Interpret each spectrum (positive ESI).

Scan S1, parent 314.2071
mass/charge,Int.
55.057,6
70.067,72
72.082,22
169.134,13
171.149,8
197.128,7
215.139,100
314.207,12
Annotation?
Tentative composition C15H28N3O4+. This ion alone may not settle the call. (p = 0.50). RT = 3.1 min.
Fragment ions: 314.207 = precursor | 215.139 = C10H19N2O3+ (loss of C5H9NO) | 197.128 = C10H17N2O2+ | 171.149 = C9H19N2O+ | 169.134 = C9H17N2O+

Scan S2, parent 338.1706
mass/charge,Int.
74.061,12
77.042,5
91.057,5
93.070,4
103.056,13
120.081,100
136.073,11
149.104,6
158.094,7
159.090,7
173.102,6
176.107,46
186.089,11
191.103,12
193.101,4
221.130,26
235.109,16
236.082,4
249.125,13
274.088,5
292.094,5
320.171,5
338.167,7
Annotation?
[M+H]+ of C16H23N3O5; a weak lead is Phe-Thr-Ala, CC(NC(=O)C(NC(=O)C(N)Cc1ccccc1)C(C)O)C(=O)O or something close to it. (p = 0.52). RT = 3.1 min.
Fragment ions: 249.125 = C13H17N2O3+ (loss of C3H7NO2) | 236.082 = C14H10N3O+ | 235.109 = C12H15N2O3+ | 221.130 = C12H17N2O2+ | 193.101 = C15H13+ | 191.103 = C7H15N2O4+ | 176.107 = C11H14NO+ | 158.094 = C6H12N3O2+ | 120.081 = C8H10N+ | 93.070 = C7H9+ | 74.061 = C3H8NO+
Candidates for C16H23N3O5 [M+H]+, with the chance of each: 36% Phe-Thr-Ala, CC(NC(=O)C(NC(=O)C(N)Cc1ccccc1)C(C)O)C(=O)O | 64% other

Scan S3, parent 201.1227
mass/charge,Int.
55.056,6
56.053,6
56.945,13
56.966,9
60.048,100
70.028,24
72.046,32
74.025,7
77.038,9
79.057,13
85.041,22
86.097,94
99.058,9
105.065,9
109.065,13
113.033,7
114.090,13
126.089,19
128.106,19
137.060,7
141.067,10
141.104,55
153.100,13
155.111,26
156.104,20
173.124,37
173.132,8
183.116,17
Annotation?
Tentative composition C9H17N2O3+. Possibly formed in the source. RT = 3.1 min

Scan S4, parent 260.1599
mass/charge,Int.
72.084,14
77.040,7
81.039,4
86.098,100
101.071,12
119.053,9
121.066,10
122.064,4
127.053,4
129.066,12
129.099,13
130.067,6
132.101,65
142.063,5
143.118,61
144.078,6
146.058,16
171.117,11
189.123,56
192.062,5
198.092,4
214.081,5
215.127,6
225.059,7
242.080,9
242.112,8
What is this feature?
Composition C11H22N3O4+; not identified further. This scan alone may not settle the call. RT = 3.1 min

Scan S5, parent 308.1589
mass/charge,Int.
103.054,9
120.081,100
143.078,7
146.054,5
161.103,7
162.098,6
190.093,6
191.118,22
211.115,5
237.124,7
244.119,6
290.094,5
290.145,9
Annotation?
Fragments with one fitting formula: 120.081 C8H10N+, 103.054 C8H7+. Possible markers: 120.081 (phenylalanine immonium). Ranked ion formulas (unconfirmed): C15H22N3O4+, score 0.25. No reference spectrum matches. RT = 3.1 min

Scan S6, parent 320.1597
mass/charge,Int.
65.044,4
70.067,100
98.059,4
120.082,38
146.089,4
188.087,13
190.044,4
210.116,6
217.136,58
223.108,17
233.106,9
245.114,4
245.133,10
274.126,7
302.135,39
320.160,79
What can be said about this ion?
Composition C16H22N3O4+; not identified further. This ion alone may not settle the call. RT = 3.1 min

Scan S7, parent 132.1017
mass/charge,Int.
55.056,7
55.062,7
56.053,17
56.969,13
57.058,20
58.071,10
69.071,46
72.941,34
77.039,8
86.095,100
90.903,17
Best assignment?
Composition C6H14NO2+; not identified further. Possibly formed in the source. RT = 3.1 min

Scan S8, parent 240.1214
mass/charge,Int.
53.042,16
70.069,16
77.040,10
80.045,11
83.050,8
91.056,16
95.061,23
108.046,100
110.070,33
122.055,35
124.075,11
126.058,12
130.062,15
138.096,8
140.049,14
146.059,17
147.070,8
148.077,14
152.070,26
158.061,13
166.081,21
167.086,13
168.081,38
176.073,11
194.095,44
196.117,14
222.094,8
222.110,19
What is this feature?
Composition C12H18NO4+; not identified further. This scan alone may not settle the call. RT = 3.1 min

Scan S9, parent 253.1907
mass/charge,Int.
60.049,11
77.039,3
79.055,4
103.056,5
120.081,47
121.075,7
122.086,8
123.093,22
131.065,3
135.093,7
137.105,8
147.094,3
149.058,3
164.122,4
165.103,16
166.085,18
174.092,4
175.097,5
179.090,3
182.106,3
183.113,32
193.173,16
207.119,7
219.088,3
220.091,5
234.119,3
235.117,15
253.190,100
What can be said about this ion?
Fragments with one fitting formula: 120.081 C8H10N+, 79.055 C6H7+, 77.039 C6H5+. Possible markers: 120.081 (phenylalanine immonium). No confident formula. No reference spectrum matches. RT = 3.1 min

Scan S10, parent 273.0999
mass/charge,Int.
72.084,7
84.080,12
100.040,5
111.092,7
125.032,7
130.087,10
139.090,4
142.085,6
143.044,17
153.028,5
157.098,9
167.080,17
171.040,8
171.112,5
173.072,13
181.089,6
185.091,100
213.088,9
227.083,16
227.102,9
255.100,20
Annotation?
Fragments with one fitting formula: 111.092 C6H11N2+. Ranked ion formulas (unconfirmed): C11H18N2O4P+, score 0.09. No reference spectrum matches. RT = 3.1 min

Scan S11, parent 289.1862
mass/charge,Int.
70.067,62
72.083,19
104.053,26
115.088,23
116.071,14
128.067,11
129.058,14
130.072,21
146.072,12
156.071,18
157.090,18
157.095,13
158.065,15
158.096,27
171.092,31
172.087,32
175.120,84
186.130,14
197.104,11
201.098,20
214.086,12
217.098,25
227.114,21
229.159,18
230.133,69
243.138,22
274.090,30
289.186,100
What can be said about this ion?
Ion C12H25N4O4+, likely [M+H]+ of C12H24N4O4; structure open. RT = 3.1 min

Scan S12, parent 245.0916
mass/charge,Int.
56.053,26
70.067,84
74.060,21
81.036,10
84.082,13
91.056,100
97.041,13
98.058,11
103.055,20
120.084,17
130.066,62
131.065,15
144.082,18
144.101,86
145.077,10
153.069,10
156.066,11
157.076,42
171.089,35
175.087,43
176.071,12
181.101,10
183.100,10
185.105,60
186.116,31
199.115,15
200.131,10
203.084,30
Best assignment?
Tentative composition C13H13N2O3+. RT = 3.1 min

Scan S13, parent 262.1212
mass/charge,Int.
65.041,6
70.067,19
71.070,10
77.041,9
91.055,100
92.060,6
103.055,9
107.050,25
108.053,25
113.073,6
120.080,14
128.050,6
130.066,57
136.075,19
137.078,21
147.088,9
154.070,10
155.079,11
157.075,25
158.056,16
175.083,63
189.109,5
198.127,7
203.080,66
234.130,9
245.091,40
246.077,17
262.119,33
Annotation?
Fragments with one fitting formula: 130.066 C9H8N+, 128.050 C9H6N+, 107.050 C7H7O+, 103.055 C8H7+, 91.055 C7H7+. Possible markers: 130.066 (indole methylene), 91.055 (benzyl or tropylium). No confident formula. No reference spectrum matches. RT = 3.1 min

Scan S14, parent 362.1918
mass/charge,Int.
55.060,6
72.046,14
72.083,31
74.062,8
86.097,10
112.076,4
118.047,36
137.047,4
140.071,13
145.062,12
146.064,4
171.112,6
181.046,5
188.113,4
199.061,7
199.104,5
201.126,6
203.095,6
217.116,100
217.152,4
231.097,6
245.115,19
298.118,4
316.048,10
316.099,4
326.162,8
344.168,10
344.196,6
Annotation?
Tentative composition C15H28N3O7+. This spectrum alone may not be enough to confirm it. RT = 3.1 min

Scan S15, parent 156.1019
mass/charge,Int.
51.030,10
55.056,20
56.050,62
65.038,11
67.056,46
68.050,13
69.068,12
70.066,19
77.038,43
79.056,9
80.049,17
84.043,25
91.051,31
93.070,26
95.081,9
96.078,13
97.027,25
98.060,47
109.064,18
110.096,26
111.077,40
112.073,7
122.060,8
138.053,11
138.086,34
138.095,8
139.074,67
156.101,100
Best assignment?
Precursor loses C3H9NO2 to 65.038. Fragments with one fitting formula: 93.070 C7H9+, 80.049 C5H6N+, 79.056 C6H7+, 70.066 C4H8N+, 68.050 C4H6N+, 56.050 C3H6N+. Possible markers: 70.066 (proline immonium). No confident formula. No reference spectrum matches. RT = 3.1 min

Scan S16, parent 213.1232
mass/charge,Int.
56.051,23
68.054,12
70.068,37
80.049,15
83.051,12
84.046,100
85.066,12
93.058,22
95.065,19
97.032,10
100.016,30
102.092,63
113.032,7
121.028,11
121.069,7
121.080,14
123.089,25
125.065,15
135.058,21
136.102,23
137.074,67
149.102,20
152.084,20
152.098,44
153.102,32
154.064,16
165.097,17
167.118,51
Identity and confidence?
Ion C10H17N2O3+, likely [M+H]+ of C10H16N2O3; structure open. Some main peaks are unassigned, so the spectrum may be mixed. RT = 3.1 min

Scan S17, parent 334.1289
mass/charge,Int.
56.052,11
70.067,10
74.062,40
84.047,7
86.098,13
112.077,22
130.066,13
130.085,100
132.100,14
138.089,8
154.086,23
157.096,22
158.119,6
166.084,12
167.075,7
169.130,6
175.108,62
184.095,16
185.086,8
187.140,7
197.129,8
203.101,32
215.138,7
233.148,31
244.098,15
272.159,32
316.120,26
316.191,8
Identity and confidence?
Precursor loses H2O to 316.120. Fragments with one fitting formula: 130.066 C9H8N+, 112.077 C6H10NO+. No confident formula. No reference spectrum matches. RT = 3.2 min

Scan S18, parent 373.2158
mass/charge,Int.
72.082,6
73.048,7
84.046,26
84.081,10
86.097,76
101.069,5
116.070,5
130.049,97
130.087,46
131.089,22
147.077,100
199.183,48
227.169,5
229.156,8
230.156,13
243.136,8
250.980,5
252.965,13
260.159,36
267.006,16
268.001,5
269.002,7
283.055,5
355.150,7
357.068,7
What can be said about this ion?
Ion C17H30N3O6+, likely [M+H]+ of C17H29N3O6; structure open. Class: Carboxylic acids and derivatives. What was isolated is the M+1 isotope of that ion. (p = 0.86). RT = 3.2 min

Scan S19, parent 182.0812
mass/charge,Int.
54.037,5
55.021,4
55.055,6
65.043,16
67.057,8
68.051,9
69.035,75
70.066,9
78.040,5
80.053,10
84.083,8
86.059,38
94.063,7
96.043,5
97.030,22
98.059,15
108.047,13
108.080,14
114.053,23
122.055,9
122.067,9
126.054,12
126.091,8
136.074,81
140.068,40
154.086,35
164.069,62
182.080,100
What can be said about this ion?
Precursor loses CO to 154.086. Fragments with one fitting formula: 97.030 C5H5O2+, 86.059 C4H8NO+, 70.066 C4H8N+, 69.035 C4H5O+, 68.051 C4H6N+, 55.055 C4H7+. No confident formula. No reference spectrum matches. RT = 3.2 min

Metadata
Source given for the study: vinegar
Mass spectrometer: Agilent 5977B,  TripleTOF5600
Material: commercial vinegar
Title: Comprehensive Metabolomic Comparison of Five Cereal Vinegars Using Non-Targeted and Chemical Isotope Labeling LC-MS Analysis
